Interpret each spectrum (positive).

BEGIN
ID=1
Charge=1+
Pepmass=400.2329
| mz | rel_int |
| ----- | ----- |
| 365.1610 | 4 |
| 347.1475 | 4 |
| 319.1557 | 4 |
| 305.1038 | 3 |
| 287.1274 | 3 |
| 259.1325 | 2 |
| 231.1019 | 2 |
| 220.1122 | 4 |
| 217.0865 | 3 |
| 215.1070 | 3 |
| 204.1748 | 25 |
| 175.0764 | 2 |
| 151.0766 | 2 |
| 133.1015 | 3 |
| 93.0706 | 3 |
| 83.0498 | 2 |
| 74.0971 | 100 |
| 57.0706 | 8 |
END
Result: Tentative formulas, best first: C20H34NO7+ (score 0.75, explains 65%). Under C20H34NO7+: assigned ions: 319.1557 C18H23O5+, 220.1122 C16H14N+, 204.1748 C14H22N+, 57.0706 C4H9+. Retention 5.1 min.

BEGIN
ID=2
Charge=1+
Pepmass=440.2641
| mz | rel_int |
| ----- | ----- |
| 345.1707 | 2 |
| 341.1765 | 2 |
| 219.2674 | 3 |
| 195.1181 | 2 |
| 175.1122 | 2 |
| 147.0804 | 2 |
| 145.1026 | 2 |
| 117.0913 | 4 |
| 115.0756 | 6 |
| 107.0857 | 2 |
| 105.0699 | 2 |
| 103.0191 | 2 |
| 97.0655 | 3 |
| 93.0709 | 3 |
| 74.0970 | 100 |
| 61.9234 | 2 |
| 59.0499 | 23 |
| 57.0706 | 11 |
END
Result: Tentative formulas, best first: C23H38NO7+ (score 0.62, explains 59%). Under C23H38NO7+: fragment formulas: 115.0756 C6H11O2+, 59.0499 C3H7O+, 57.0706 C4H9+. Retention 6.5 min.

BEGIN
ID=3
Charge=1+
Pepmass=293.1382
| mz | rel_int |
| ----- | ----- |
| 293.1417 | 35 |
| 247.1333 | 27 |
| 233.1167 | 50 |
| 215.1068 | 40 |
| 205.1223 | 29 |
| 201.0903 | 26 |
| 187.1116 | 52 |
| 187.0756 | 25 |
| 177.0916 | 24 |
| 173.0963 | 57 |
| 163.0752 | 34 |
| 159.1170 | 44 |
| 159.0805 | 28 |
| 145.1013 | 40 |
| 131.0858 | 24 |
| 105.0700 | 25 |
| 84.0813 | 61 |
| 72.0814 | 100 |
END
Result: Losses from the precursor: CH2O2 to 247.1333, C2H4O2 to 233.1167, C6H10O5 to 131.0858. Small ions: 173.0963 C12H13O+, 159.1170 C12H15+, 159.0805 C11H11O+, 145.1013 C11H13+, 131.0858 C10H11+, 105.0700 C8H9+, 84.0813 C5H10N+, 72.0814 C4H10N+. Possible markers: 84.0813 (lysine or pipecolate immonium). Retention 6.4 min.

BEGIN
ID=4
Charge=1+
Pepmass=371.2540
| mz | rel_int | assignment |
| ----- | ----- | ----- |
| 202.1438 | 5 | C10H20NO3+ |
| 187.1441 | 18 | C9H19N2O2+ |
| 170.1176 | 100 | C9H16NO2+ |
| 153.0911 | 13 | C9H13O2+ |
| 152.1072 | 6 | C9H14NO+ |
| 145.1015 | 4 | C11H13+ |
| 142.1227 | 9 | C8H16NO+ |
| 135.0805 | 14 | C9H11O+ |
| 133.1010 | 4 | C10H13+ |
| 125.0962 | 14 | C8H13O+ |
| 124.1126 | 5 | C8H14N+ |
| 109.1017 | 4 |  |
| 107.0859 | 15 | C8H11+ |
| 105.0706 | 4 | C8H9+ |
| 97.1016 | 9 | C7H13+ |
| 83.0860 | 6 | C6H11+ |
| 81.0705 | 5 | C6H9+ |
| 74.0970 | 9 | C4H12N+ |
END
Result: Best ion formula, uncertain: C19H35N2O5+. Retention 7.2 min.

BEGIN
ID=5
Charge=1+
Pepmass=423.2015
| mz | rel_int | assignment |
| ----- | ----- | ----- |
| 299.1653 | 5 | C19H23O3+ |
| 219.1745 | 100 | C15H23O+ |
| 205.0994 | 7 |  |
| 203.1439 | 6 | C14H19O+ |
| 188.0710 | 22 |  |
| 171.1171 | 6 | C13H15+ |
| 146.0603 | 6 |  |
| 145.1005 | 6 |  |
| 144.0807 | 6 |  |
| 130.0655 | 7 |  |
| 119.0857 | 7 | C9H11+ |
| 113.0601 | 7 | C6H9O2+ |
| 109.0649 | 7 | C7H9O+ |
| 105.0701 | 6 | C8H9+ |
| 95.0863 | 6 | C7H11+ |
| 83.0496 | 6 | C5H7O+ |
| 75.1004 | 6 |  |
| 74.0970 | 27 |  |
END
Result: Best ion formula, uncertain: C22H31O8+. Retention 7.3 min.

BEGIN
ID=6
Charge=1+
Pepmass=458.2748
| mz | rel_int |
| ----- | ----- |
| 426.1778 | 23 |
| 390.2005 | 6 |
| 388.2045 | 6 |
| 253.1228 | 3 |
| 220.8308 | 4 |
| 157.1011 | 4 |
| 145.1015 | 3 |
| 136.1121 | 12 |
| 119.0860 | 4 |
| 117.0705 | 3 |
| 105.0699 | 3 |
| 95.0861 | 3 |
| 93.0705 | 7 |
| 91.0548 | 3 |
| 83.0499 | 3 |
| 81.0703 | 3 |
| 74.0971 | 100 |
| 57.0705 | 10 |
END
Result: Tentative formulas, best first: C23H40NO8+ (score 0.55, explains 67%). Under C23H40NO8+: peaks explained: 93.0705 C7H9+, 57.0705 C4H9+. Retention 6.6 min.

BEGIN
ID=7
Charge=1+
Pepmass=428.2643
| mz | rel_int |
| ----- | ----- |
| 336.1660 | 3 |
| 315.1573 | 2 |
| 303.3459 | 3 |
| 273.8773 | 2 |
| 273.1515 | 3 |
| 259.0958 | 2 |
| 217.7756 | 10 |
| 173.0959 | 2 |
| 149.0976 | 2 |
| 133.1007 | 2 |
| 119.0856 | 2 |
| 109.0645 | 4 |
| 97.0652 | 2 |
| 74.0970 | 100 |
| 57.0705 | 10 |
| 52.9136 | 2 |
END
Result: Small ions: 74.0970 C4H12N+, 57.0705 C4H9+. Tentative formulas, best first: C22H38NO7+ (score 0.58, explains 44%). Retention 6.9 min.

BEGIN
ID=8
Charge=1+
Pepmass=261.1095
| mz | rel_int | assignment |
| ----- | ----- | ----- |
| 261.1100 | 100 | precursor |
| 243.1377 | 8 |  |
| 243.1018 | 8 |  |
| 215.1425 | 8 |  |
| 215.1070 | 10 |  |
| 201.1268 | 14 |  |
| 201.0914 | 16 | C13H13O2+ |
| 187.1481 | 7 |  |
| 187.1126 | 12 | C13H15O+ |
| 173.1328 | 10 |  |
| 173.0959 | 12 | C12H13O+ |
| 159.1168 | 15 | C12H15+ |
| 159.0809 | 13 | C11H11O+ |
| 157.1015 | 8 | C12H13+ |
| 145.1013 | 13 | C11H13+ |
| 131.0860 | 8 | C10H11+ |
| 119.0857 | 7 | C9H11+ |
| 105.0701 | 7 | C8H9+ |
END
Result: Likely formula C13H18O4 ([M+Na]+, ion C13H18NaO4+). This scan alone may not settle the call. Retention 6.8 min.

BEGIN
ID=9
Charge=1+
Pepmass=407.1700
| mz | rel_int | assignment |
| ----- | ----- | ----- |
| 389.1469 | 38 |  |
| 329.1391 | 29 | C19H21O5+ |
| 321.0784 | 31 |  |
| 319.0633 | 27 |  |
| 265.0161 | 47 |  |
| 189.0913 | 27 | C12H13O2+ |
| 173.0967 | 29 | C12H13O+ |
| 157.1014 | 34 | C12H13+ |
| 135.0807 | 28 | C9H11O+ |
| 133.1014 | 29 | C10H13+ |
| 123.0809 | 30 | C8H11O+ |
| 119.0858 | 28 | C9H11+ |
| 109.0653 | 38 | C7H9O+ |
| 107.0857 | 35 | C8H11+ |
| 98.0968 | 63 |  |
| 95.0861 | 29 | C7H11+ |
| 74.0970 | 54 |  |
| 69.0705 | 100 | C5H9+ |
END
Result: Likely formula C21H26O8 ([M+H]+, ion C21H27O8+). Retention 6.2 min.

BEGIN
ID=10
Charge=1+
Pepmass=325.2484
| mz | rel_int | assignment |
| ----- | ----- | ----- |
| 291.1954 | 45 |  |
| 290.2118 | 42 | C18H28NO2+ |
| 273.1848 | 100 |  |
| 272.2004 | 39 |  |
| 255.1745 | 59 |  |
| 175.1116 | 43 | C12H15O+ |
| 171.1168 | 34 | C13H15+ |
| 161.0961 | 43 | C11H13O+ |
| 159.1169 | 35 | C12H15+ |
| 147.1168 | 55 | C11H15+ |
| 145.1012 | 45 | C11H13+ |
| 135.1170 | 42 | C10H15+ |
| 133.1013 | 54 | C10H13+ |
| 131.0857 | 33 | C10H11+ |
| 121.1014 | 49 | C9H13+ |
| 95.0860 | 44 | C7H11+ |
| 93.0703 | 44 | C7H9+ |
| 81.0704 | 49 | C6H9+ |
END
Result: Likely formula C18H32N2O3 ([M+H]+, ion C18H33N2O3+). This scan alone may not settle the call. Retention 6.3 min.

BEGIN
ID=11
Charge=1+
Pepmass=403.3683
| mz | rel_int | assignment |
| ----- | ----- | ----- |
| 403.3681 | 67 | precursor |
| 385.2748 | 28 |  |
| 335.3057 | 34 | C21H39N2O+ |
| 197.1320 | 10 |  |
| 171.1167 | 10 | C13H15+ |
| 159.1169 | 8 | C12H15+ |
| 145.1014 | 8 | C11H13+ |
| 143.1179 | 100 | C7H15N2O+ |
| 135.1176 | 10 | C10H15+ |
| 114.0917 | 31 | C6H12NO+ |
| 109.1016 | 12 | C8H13+ |
| 107.0858 | 11 | C8H11+ |
| 105.0705 | 8 | C8H9+ |
| 95.0860 | 11 | C7H11+ |
| 84.0813 | 45 | C5H10N+ |
| 81.0704 | 9 | C6H9+ |
| 74.0969 | 12 | C4H12N+ |
| 69.0705 | 14 | C5H9+ |
END
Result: Likely formula C26H46N2O ([M+H]+, ion C26H47N2O+). Retention 7.4 min.

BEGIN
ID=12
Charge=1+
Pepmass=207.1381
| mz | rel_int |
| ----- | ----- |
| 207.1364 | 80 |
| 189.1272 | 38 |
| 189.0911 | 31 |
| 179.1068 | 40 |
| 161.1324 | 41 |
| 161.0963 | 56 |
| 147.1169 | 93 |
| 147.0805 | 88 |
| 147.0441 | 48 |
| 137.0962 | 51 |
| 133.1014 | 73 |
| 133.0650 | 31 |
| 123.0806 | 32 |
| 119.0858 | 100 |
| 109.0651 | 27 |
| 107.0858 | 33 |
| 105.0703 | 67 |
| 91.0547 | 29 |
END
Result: Losses from the precursor: C2H4 to 179.1068, CH2O2 to 161.1324, C2H6O to 161.0963, C2H4O2 to 147.1169. Tentative formulas, best first: C13H19O2+ (score 0.92, explains 78%). Under C13H19O2+: fragment formulas: 189.1272 C13H17O+, 179.1068 C11H15O2+, 161.1324 C12H17+, 161.0963 C11H13O+, 147.1169 C11H15+, 147.0805 C10H11O+, 137.0962 C9H13O+, 133.1014 C10H13+, 133.0650 C9H9O+, 123.0806 C8H11O+, 119.0858 C9H11+, 109.0651 C7H9O+, 107.0858 C8H11+, 105.0703 C8H9+, 91.0547 C7H7+. Retention 5.7 min.

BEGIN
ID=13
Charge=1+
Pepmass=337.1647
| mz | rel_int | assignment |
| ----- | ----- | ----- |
| 337.1614 | 38 |  |
| 277.1438 | 22 | C16H21O4+ |
| 235.1325 | 100 |  |
| 231.1379 | 25 | C15H19O2+ |
| 217.1225 | 36 | C14H17O2+ |
| 207.1384 | 23 | C13H19O2+ |
| 203.1067 | 24 | C13H15O2+ |
| 199.1118 | 25 | C14H15O+ |
| 189.1277 | 23 | C13H17O+ |
| 175.1119 | 26 | C12H15O+ |
| 173.1324 | 23 | C13H17+ |
| 161.0956 | 27 | C11H13O+ |
| 157.1015 | 33 | C12H13+ |
| 151.0755 | 47 | C9H11O2+ |
| 119.0862 | 34 | C9H11+ |
| 107.0860 | 29 | C8H11+ |
| 97.0288 | 33 | C5H5O2+ |
| 95.0859 | 24 | C7H11+ |
END
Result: Ion formula C18H25O6+; adduct and structure open. Retention 7.3 min.

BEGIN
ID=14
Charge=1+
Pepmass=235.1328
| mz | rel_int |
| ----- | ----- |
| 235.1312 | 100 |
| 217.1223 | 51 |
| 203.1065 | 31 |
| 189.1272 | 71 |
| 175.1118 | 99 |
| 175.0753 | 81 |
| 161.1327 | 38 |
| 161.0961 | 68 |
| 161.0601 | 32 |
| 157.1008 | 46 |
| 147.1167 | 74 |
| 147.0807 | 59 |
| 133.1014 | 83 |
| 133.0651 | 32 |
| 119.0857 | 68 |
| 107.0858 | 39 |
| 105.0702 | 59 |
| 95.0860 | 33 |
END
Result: Losses from the precursor: H2O to 217.1223, CH2O2 to 189.1272, C2H4O2 to 175.1118, C2H2O3 to 161.1327. Small ions: 161.1327 C12H17+, 161.0961 C11H13O+, 133.1014 C10H13+, 119.0857 C9H11+, 107.0858 C8H11+, 105.0702 C8H9+, 95.0860 C7H11+. Retention 6.8 min.

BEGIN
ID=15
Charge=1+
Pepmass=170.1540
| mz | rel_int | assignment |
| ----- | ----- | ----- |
| 170.1537 | 50 | precursor |
| 153.1276 | 39 | C10H17O+ |
| 146.9618 | 41 |  |
| 135.1170 | 46 | C10H15+ |
| 128.9510 | 63 |  |
| 114.0919 | 21 | C6H12NO+ |
| 111.1172 | 29 | C8H15+ |
| 107.0860 | 32 | C8H11+ |
| 100.0761 | 27 | C5H10NO+ |
| 97.1012 | 20 | C7H13+ |
| 97.0651 | 24 | C6H9O+ |
| 95.0862 | 25 | C7H11+ |
| 93.0706 | 20 | C7H9+ |
| 92.0495 | 19 |  |
| 83.0861 | 36 | C6H11+ |
| 81.0703 | 21 | C6H9+ |
| 69.0705 | 100 | C5H9+ |
| 57.0706 | 21 | C4H9+ |
END
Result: Likely formula C10H19NO ([M+H]+, ion C10H20NO+). Retention 5.2 min.

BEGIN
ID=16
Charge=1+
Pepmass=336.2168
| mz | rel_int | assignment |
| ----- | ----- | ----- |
| 336.2178 | 51 | precursor |
| 318.2066 | 50 | C19H28NO3+ |
| 308.2229 | 6 | C18H30NO3+ |
| 300.1960 | 8 | C19H26NO2+ |
| 290.2112 | 100 |  |
| 272.2013 | 23 | C18H26NO+ |
| 262.2162 | 21 |  |
| 218.8412 | 5 |  |
| 149.0963 | 6 | C10H13O+ |
| 143.1180 | 7 |  |
| 142.1228 | 24 | C8H16NO+ |
| 124.1121 | 14 | C8H14N+ |
| 119.0857 | 10 | C9H11+ |
| 107.0857 | 21 | C8H11+ |
| 105.0702 | 24 | C8H9+ |
| 97.1017 | 6 | C7H13+ |
| 84.0813 | 5 | C5H10N+ |
| 74.0972 | 9 | C4H12N+ |
END
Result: Ion formula C19H30NO4+; adduct and structure open. Retention 6.1 min.

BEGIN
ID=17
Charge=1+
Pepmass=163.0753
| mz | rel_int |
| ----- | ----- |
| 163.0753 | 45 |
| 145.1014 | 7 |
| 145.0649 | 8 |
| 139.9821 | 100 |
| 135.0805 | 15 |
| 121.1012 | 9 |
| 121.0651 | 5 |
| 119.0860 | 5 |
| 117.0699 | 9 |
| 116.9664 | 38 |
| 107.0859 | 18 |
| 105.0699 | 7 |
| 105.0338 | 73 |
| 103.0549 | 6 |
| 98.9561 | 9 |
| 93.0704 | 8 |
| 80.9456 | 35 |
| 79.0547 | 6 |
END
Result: Ion formula C10H11O2+; adduct and structure open. Retention 6.6 min.

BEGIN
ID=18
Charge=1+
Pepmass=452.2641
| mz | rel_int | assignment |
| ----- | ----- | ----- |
| 452.2662 | 4 | precursor |
| 399.1863 | 3 |  |
| 277.1563 | 3 |  |
| 237.2807 | 3 |  |
| 153.0919 | 2 |  |
| 149.8586 | 2 |  |
| 126.9664 | 2 |  |
| 123.0810 | 2 |  |
| 121.0649 | 4 |  |
| 109.1029 | 2 |  |
| 97.0649 | 2 |  |
| 88.0764 | 11 | C4H10NO+ |
| 81.0704 | 2 |  |
| 74.0970 | 100 | C4H12N+ |
| 59.0501 | 3 |  |
| 57.0706 | 12 | C4H9+ |
END
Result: Best ion formula, uncertain: C24H38NO7+. Retention 6.9 min.

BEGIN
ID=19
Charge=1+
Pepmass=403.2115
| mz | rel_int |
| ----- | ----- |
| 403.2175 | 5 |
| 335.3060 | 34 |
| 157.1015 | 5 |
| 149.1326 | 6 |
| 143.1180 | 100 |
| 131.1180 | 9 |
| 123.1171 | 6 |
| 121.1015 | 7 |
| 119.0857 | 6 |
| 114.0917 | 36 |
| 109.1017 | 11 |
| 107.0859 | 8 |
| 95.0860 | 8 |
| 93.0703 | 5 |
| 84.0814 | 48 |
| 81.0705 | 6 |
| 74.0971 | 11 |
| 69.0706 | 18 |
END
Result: Small ions: 149.1326 C11H17+, 143.1180 C7H15N2O+, 131.1180 C6H15N2O+, 123.1171 C9H15+, 121.1015 C9H13+, 119.0857 C9H11+, 114.0917 C6H12NO+, 109.1017 C8H13+, 107.0859 C8H11+, 95.0860 C7H11+, 93.0703 C7H9+, 84.0814 C5H10N+, 81.0705 C6H9+. Possible markers: 84.0814 (lysine or pipecolate immonium). Retention 7.4 min.

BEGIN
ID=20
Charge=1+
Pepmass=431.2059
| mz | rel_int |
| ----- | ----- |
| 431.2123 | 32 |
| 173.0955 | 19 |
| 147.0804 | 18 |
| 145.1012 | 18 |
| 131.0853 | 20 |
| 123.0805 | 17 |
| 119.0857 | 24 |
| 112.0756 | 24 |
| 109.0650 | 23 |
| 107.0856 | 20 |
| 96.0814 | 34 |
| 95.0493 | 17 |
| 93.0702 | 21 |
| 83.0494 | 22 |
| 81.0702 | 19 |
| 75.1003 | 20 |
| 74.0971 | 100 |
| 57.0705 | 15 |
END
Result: Small ions: 145.1012 C11H13+, 123.0805 C8H11O+, 119.0857 C9H11+, 112.0756 C6H10NO+, 109.0650 C7H9O+, 107.0856 C8H11+, 96.0814 C6H10N+, 95.0493 C6H7O+, 93.0702 C7H9+, 83.0494 C5H7O+, 81.0702 C6H9+, 74.0971 C4H12N+, 57.0705 C4H9+. Retention 6.5 min.

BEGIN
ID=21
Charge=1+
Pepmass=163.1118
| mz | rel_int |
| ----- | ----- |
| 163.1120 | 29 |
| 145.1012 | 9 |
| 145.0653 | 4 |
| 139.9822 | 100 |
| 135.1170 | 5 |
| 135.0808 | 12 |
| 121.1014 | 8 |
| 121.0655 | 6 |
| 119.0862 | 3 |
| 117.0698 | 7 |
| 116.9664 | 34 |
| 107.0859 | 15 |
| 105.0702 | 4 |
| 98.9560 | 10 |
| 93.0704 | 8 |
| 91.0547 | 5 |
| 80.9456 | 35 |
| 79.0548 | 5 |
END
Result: Best ion formula, uncertain: C11H15O+. Some main peaks are unassigned, so the spectrum may be mixed. Retention 7.3 min.

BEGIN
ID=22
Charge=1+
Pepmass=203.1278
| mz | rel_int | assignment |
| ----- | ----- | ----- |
| 189.1122 | 38 | C9H17O4+ |
| 175.1122 | 21 |  |
| 175.0749 | 12 |  |
| 161.0962 | 26 |  |
| 159.1166 | 14 |  |
| 157.1011 | 31 |  |
| 157.0857 | 18 | C8H13O3+ |
| 147.1173 | 14 |  |
| 143.0858 | 21 |  |
| 139.0754 | 20 | C8H11O2+ |
| 133.1017 | 15 |  |
| 129.0697 | 12 |  |
| 119.0859 | 21 | C9H11+ |
| 111.0808 | 56 | C7H11O+ |
| 105.0701 | 16 | C8H9+ |
| 83.0861 | 100 | C6H11+ |
| 69.0707 | 16 | C5H9+ |
| 55.0550 | 17 | C4H7+ |
END
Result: Likely formula C10H18O4 ([M+H]+, ion C10H19O4+). This scan alone may not settle the call. Retention 7.4 min.

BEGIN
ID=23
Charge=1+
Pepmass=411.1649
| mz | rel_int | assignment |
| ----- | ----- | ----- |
| 411.1590 | 14 |  |
| 333.1325 | 13 |  |
| 255.1027 | 11 |  |
| 213.0905 | 11 |  |
| 199.1119 | 10 | C14H15O+ |
| 185.0962 | 11 | C13H13O+ |
| 177.0907 | 11 | C11H13O2+ |
| 173.0960 | 11 | C12H13O+ |
| 157.1014 | 12 | C12H13+ |
| 131.0857 | 10 | C10H11+ |
| 123.0804 | 11 | C8H11O+ |
| 121.0652 | 12 | C8H9O+ |
| 119.0858 | 13 | C9H11+ |
| 109.0650 | 11 | C7H9O+ |
| 107.0858 | 12 | C8H11+ |
| 95.0495 | 11 | C6H7O+ |
| 74.0970 | 100 |  |
| 57.0706 | 13 | C4H9+ |
END
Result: Best ion formula, uncertain: C20H27O9+. Retention 5.8 min.

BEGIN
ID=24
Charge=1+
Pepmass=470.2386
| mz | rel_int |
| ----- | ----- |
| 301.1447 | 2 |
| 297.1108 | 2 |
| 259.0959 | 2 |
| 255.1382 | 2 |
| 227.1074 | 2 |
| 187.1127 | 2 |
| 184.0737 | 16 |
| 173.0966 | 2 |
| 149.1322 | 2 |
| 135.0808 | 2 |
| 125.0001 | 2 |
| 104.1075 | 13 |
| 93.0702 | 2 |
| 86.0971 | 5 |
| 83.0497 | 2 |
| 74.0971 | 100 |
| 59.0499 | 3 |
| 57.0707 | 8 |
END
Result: Small ions: 104.1075 C5H14NO+, 86.0971 C5H12N+, 74.0971 C4H12N+. Retention 5.8 min.

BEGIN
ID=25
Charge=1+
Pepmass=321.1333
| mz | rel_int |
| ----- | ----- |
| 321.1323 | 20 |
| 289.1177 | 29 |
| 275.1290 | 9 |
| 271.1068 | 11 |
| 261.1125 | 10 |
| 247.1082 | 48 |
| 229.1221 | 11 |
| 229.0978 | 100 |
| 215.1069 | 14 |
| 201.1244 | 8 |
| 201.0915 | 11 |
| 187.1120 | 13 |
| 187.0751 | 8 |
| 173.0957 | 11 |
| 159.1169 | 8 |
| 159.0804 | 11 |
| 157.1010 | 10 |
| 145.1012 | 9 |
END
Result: Best ion formula, uncertain: C17H21O6+. Some main peaks are unassigned, so the spectrum may be mixed. Retention 5.3 min.

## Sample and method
Source given for the study: environmental samples
Instrument: Q Exactive HF
Study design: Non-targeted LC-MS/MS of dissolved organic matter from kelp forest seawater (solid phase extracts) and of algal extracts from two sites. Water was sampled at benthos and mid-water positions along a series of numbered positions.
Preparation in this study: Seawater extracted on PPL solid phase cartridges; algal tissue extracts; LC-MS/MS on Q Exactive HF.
Run details: setting: kelp forest site 2; material: seawater dissolved organic matter; extract: PPL solid phase extraction; water position: Mid_water
Project: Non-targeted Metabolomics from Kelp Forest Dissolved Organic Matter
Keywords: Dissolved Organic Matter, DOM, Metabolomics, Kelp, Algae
